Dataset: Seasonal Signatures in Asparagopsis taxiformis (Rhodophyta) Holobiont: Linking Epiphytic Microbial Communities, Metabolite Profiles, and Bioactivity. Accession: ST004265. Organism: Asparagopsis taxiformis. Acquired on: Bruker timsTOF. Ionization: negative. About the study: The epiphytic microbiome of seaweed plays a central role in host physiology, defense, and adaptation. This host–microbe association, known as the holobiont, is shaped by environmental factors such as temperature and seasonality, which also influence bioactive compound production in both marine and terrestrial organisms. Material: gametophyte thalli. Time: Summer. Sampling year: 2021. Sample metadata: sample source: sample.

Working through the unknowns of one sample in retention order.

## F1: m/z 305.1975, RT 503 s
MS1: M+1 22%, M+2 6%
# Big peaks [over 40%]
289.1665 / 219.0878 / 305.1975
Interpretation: Tentative composition C15H29O6-. A better scan would help confirm this.
Peak formulas, by exact mass: 219.0878 = C9H15O6- (C6H14 lost); 289.1665 = C14H25O6- (CH4 lost); 305.1975 = precursor

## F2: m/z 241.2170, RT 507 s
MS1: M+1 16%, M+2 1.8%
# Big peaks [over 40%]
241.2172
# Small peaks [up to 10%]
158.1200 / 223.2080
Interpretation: Ion formula C15H29O2-; adduct and structure open. A better scan would help confirm this.

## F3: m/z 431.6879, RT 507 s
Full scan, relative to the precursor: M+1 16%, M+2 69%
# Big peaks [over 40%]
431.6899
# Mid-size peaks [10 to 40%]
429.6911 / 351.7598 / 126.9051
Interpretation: Likely inorganic or metal-containing ion. A better scan would help confirm this.

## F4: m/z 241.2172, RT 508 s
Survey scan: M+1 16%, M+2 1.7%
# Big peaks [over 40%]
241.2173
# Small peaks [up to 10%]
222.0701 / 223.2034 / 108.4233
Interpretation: Tentative composition C15H29O2-. A better scan would help confirm this.

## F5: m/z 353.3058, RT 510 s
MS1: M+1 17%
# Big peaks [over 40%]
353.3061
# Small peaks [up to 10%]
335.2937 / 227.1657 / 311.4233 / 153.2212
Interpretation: Ion formula C22H41O3-; adduct and structure open. A better scan would help confirm this.

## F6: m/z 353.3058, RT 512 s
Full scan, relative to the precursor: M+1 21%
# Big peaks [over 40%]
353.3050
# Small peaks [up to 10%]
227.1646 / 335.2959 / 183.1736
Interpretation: C22H41O3-; most likely C22H42O3 as [M-H]-. No structure assigned. Likely class: Fatty Acyls.
Peak formulas, by exact mass: 227.1646 = C13H23O3- (C9H18 lost); 335.2959 = C22H39O2- (H2O lost); 353.3050 = precursor

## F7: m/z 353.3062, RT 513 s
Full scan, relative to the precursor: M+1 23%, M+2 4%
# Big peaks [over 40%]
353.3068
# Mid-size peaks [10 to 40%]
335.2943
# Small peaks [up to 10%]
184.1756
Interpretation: Ion formula C22H41O3-; adduct and structure open. A better scan would help confirm this.

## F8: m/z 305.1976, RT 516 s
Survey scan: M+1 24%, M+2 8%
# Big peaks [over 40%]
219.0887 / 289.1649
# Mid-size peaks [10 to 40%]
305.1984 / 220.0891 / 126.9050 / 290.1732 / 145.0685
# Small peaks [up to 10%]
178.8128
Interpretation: Tentative composition C15H29O6-. A better scan would help confirm this.

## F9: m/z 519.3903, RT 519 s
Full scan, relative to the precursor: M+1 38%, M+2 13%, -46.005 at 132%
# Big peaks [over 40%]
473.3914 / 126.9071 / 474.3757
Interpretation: Tentative composition C28H55O8-. A better scan would help confirm this. Much of the strong signal is not assigned to this ion.

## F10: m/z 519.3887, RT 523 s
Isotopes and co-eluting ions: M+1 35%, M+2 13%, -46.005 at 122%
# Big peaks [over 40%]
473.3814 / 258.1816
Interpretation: Ion formula C28H55O8-; adduct and structure open. A better scan would help confirm this.

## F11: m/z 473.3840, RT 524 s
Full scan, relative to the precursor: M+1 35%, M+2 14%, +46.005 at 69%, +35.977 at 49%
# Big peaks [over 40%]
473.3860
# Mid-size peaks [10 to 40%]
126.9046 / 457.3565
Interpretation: Tentative composition C27H53O6-. This ion alone may not settle the call.

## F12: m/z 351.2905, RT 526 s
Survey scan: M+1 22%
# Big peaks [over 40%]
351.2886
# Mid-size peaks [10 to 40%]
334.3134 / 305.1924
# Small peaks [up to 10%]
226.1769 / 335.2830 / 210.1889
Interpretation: Tentative composition C22H39O3-. A better scan would help confirm this.

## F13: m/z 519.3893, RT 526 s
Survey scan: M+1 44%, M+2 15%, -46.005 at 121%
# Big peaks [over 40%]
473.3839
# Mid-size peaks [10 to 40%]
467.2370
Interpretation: Tentative composition C28H55O8-.
Peak formulas, by exact mass: 473.3839 = C27H53O6- (CH2O2 lost)

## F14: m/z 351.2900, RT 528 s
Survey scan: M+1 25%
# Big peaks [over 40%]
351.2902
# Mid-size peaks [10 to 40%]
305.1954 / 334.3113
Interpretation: Tentative composition C22H39O3-. A better scan would help confirm this.

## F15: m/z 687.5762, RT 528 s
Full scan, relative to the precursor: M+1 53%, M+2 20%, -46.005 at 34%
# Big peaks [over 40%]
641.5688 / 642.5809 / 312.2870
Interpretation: Tentative composition C40H79O8-. A better scan would help confirm this.

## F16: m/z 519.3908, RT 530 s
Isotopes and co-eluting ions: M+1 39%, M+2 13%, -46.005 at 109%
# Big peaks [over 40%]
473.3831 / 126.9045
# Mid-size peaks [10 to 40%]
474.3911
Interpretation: Tentative composition C28H55O8-.
Peak formulas, by exact mass: 473.3831 = C27H53O6- (CH2O2 lost)

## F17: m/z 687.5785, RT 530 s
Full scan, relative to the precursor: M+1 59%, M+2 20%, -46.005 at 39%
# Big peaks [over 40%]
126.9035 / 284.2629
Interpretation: Tentative composition C40H79O8-. A better scan would help confirm this. Much of the strong signal is not assigned to this ion.

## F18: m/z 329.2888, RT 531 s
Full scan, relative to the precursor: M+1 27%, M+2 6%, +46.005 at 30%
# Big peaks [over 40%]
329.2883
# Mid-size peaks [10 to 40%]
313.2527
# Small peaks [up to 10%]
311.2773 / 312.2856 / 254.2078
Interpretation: Tentative composition C20H41OS-. A better scan would help confirm this.
Peak formulas, by exact mass: 311.2773 = C20H39S- (H2O lost); 329.2883 = precursor

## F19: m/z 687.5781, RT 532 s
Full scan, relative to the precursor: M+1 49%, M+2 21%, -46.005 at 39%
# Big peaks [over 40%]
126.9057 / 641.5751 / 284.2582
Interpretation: Tentative composition C40H79O8-. A better scan would help confirm this. Much of the strong signal is not assigned to this ion.

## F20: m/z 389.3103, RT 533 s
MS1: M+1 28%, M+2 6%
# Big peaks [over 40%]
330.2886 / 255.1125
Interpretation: Tentative composition C22H45O3S-. This ion alone may not settle the call. Much of the strong signal is not assigned to this ion.

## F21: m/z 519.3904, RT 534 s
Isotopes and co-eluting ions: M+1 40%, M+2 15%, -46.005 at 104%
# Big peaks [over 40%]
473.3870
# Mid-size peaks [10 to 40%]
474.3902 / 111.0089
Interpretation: Tentative composition C28H55O8-.

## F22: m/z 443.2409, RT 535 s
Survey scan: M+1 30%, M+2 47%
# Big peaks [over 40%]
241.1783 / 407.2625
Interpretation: Tentative composition C24H40ClO3S-. This ion alone may not settle the call. Much of the strong signal is not assigned to this ion.
